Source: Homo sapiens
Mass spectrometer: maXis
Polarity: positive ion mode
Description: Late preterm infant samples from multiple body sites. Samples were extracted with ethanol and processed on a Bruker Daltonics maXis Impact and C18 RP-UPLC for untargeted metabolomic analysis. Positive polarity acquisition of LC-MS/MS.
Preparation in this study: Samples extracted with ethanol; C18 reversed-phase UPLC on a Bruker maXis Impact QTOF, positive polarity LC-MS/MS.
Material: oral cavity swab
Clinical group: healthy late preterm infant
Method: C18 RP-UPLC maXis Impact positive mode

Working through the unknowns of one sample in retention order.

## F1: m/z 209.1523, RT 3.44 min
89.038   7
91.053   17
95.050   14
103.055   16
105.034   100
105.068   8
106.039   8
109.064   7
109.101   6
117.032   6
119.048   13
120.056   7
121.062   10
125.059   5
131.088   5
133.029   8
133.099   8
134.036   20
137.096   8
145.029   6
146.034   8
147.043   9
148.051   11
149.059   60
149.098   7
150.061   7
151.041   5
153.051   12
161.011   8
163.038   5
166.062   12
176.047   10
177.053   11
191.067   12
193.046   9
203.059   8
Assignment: Tentative composition C13H21O2+. Some main peaks are unassigned, so the spectrum may be mixed.

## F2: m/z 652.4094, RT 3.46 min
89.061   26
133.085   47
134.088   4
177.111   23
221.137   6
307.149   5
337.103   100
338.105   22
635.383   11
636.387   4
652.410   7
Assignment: Composition C28H62NO15+; not identified further.

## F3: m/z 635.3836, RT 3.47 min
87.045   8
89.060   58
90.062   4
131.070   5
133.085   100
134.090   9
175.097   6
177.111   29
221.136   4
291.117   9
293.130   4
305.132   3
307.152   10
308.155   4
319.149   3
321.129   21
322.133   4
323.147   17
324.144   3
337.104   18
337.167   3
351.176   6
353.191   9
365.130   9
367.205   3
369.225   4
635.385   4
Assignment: [M+H]+ of C28H58O15, probably HO-PEG14-OH, OCCOCCOCCOCCOCCOCCOCCOCCOCCOCCOCCOCCOCCOCCO. Class: Organooxygen compounds. Estimated probability 0.79.
Structure candidates for C28H58O15 [M+H]+, most likely first: HO-PEG14-OH, OCCOCCOCCOCCOCCOCCOCCOCCOCCOCCOCCOCCOCCOCCO, p=0.79 | something else, p=0.21
Peaks: 87.045 C4H7O2+ | 89.060 C4H9O2+ | 131.070 C6H11O3+ | 133.085 C6H13O3+ | 175.097 C8H15O4+ | 177.111 C8H17O4+ | 221.136 C10H21O5+ | 307.152 C17H23O5+ | 323.147 C17H23O6+ | 365.130 C11H25O13+ | 635.385 precursor
